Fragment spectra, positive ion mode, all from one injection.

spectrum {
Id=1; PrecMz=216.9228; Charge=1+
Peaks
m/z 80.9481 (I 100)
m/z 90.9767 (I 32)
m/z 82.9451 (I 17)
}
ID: Reads as salt cluster ion (C2O2ClF3Na3+). (p = 0.97). tR 393 s.

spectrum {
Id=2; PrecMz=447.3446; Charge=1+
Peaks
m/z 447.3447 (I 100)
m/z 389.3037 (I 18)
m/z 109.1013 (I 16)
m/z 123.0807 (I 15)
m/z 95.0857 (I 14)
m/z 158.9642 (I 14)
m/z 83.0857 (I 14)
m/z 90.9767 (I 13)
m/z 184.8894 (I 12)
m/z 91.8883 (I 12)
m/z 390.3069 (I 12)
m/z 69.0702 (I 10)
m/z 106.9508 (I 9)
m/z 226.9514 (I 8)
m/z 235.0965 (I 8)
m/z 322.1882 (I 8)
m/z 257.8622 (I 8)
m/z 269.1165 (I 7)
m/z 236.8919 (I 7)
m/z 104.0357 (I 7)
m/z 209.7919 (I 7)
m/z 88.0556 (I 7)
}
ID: Best ion formula, uncertain: C26H48NaO4+. This ion alone may not settle the call. tR 395 s.

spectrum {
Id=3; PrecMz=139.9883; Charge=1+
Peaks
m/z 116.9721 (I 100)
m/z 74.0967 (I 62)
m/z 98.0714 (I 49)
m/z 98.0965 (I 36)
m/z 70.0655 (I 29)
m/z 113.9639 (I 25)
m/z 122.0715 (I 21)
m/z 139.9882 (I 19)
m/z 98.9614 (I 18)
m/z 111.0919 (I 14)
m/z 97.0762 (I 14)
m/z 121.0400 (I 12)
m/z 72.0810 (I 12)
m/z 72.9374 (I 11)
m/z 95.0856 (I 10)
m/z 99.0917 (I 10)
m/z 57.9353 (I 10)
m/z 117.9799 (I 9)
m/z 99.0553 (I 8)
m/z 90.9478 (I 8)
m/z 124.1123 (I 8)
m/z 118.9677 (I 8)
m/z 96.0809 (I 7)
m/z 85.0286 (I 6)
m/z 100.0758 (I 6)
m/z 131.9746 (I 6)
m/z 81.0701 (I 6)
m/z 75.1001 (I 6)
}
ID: Reads as inorganic or metal-containing ion. This scan alone may not settle the call. (p = 0.78). tR 397 s.

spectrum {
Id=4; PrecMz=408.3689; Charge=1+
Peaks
m/z 195.1233 (I 100) [C8H19O5+]
m/z 89.0598 (I 83)
m/z 133.0863 (I 47)
m/z 196.1268 (I 9)
m/z 177.1125 (I 7)
m/z 107.0705 (I 7) [C4H11O3+]
m/z 151.0966 (I 6) [C6H15O4+]
m/z 109.1014 (I 5) [C8H13+]
}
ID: [M+NH4]+ of C22H46O5; a weak lead is 2-[2-[2-(2-tetradecoxyethoxy)ethoxy]ethoxy]ethanol, CCCCCCCCCCCCCCOCCOCCOCCOCCO or something close to it. (p = 0.63). tR 397 s.
Structure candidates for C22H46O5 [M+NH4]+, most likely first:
2-[2-[2-(2-tetradecoxyethoxy)ethoxy]ethoxy]ethanol, CCCCCCCCCCCCCCOCCOCCOCCOCCO 0.63
none of these 0.37

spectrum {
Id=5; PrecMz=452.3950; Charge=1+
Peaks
m/z 89.0598 (I 100)
m/z 133.0863 (I 68)
m/z 239.1491 (I 68) [C10H23O6+]
m/z 240.1525 (I 8)
m/z 177.1125 (I 8)
m/z 151.0968 (I 7) [C6H15O4+]
m/z 195.1236 (I 6) [C8H19O5+]
m/z 69.0703 (I 5) [C5H9+]
m/z 109.1015 (I 5) [C8H13+]
m/z 90.0631 (I 5)
m/z 123.0808 (I 5)
}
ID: [M+NH4]+ of C24H50O6; probably CCCCCCCCCCCCCCOCCOCCOCCOCCOCCO or a near isomer. (p = 0.73). tR 395 s.
Structure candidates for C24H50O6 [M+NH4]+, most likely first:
CCCCCCCCCCCCCCOCCOCCOCCOCCOCCO 0.73
none of these 0.27

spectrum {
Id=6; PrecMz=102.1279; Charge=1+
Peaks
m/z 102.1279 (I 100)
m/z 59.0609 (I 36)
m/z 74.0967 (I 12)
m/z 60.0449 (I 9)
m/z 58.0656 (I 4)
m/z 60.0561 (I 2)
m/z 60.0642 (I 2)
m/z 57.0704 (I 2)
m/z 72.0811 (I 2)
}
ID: Composition C6H16N+; not identified further. tR 395 s.

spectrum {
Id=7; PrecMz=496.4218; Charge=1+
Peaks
m/z 89.0598 (I 100)
m/z 133.0863 (I 57)
m/z 283.1755 (I 41) [C12H27O7+]
m/z 177.1124 (I 14)
m/z 109.1015 (I 8) [C8H13+]
m/z 284.1788 (I 6)
m/z 123.0420 (I 5)
m/z 90.0631 (I 5)
m/z 69.0703 (I 4) [C5H9+]
m/z 123.0808 (I 4)
}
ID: Best ion formula, uncertain: C26H58NO7+. (p = 0.67). tR 394 s.
Structure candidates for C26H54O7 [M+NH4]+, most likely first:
3,6,9,12,15,18-Hexaoxadotriacontan-1-ol, CCCCCCCCCCCCCCOCCOCCOCCOCCOCCOCCO 0.41
none of these 0.59

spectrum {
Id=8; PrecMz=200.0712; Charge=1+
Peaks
m/z 200.0712 (I 100) [C12H10NO2+ (precursor)]
m/z 172.0759 (I 99) [C11H10NO+ (CO lost)]
m/z 128.1437 (I 35)
m/z 90.9767 (I 19)
m/z 131.9748 (I 14)
m/z 95.0857 (I 14)
m/z 173.0797 (I 12)
m/z 123.0808 (I 11)
m/z 144.0814 (I 11) [C10H10N+ (C2O2 lost)]
m/z 170.1780 (I 9)
m/z 85.0650 (I 9)
m/z 74.0969 (I 6)
m/z 121.1016 (I 6)
m/z 147.1174 (I 6)
m/z 141.1392 (I 6)
m/z 81.0702 (I 6)
m/z 67.0548 (I 6)
m/z 97.0650 (I 5)
m/z 100.0759 (I 5)
m/z 114.1155 (I 5)
m/z 119.0860 (I 5)
m/z 165.1281 (I 5)
m/z 159.0670 (I 5)
m/z 109.1014 (I 5)
m/z 128.9514 (I 4)
m/z 80.9482 (I 4)
m/z 91.8893 (I 4)
m/z 86.0967 (I 4)
}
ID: Best ion formula, uncertain: C12H10NO2+. The call may need more than this one scan. (p = 0.55). tR 394 s.

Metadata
Organism: Mus musculus
MS platform: Q Exactive
Preparation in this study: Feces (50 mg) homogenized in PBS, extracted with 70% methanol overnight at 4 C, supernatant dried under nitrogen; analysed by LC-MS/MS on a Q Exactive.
Treatment: mono-colonized with Bacteroides massiliensis
Material: feces
Dataset: Mono-Colonized GF Reporter Mice
